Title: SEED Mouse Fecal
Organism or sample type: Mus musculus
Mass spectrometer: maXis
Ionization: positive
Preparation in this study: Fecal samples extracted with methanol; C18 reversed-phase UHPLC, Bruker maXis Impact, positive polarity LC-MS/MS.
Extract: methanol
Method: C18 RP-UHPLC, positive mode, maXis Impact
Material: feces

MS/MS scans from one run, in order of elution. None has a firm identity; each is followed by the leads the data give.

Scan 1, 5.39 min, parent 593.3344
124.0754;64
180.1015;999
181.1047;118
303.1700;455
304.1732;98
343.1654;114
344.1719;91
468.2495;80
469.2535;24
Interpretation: Fragment formulas: 303.1700 C17H23N2O3+, 180.1015 C10H14NO2+. Tentatively Urobilinogen, CCC1=C(C)C(Cc2[nH]c(Cc3[nH]c(CC4NC(=O)C(C)=C4CC)c(C)c3CCC(=O)O)c(CCC(=O)O)c2C)NC1=O (C33H44N4O6, [M+H]+). Likely class: Tetrapyrroles and derivatives. Confidence 0.65.
Possible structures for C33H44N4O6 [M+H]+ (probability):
0.65 Urobilinogen, CCC1=C(C)C(Cc2[nH]c(Cc3[nH]c(CC4NC(=O)C(C)=C4CC)c(C)c3CCC(=O)O)c(CCC(=O)O)c2C)NC1=O
0.06 CCC1=C(C)C(Cc2[nH]c(Cc3[nH]c(CC4NC(=O)C(CC)=C4C)c(C)c3CCC(=O)O)c(CCC(=O)O)c2C)NC1=O
0.29 something else

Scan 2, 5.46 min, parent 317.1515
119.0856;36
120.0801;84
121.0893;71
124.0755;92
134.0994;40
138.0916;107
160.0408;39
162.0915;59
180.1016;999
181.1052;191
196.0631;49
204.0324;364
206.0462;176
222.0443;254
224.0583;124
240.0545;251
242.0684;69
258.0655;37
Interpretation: Fragments with one fitting formula: 138.0916 C8H12NO+, 120.0801 C8H10N+. No formula scored well. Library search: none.

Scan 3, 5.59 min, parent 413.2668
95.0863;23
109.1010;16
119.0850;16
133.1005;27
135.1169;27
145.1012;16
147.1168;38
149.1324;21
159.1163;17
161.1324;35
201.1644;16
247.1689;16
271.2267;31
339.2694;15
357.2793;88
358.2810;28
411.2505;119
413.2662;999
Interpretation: Ion formula probably C24H38NaO4+. This scan alone may not settle the call. Confidence 0.83.
Possible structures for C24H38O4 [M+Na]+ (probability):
0.19 Apocholic acid, CC(CCC(=O)O)C1CCC2=C3CCC4CC(O)CCC4(C)C3CC(O)C21C
0.03 3alpha,7beta-Dihydroxy-5beta-chol-22-en-24-oic Acid, CC(C=CC(=O)O)C1CCC2C3C(O)CC4CC(O)CCC4(C)C3CCC12C
0.03 3beta,7beta-Dihydroxychol-5-en-24-oic Acid, CC(CCC(=O)O)C1CCC2C3C(O)C=C4CC(O)CCC4(C)C3CCC12C
0.75 something else
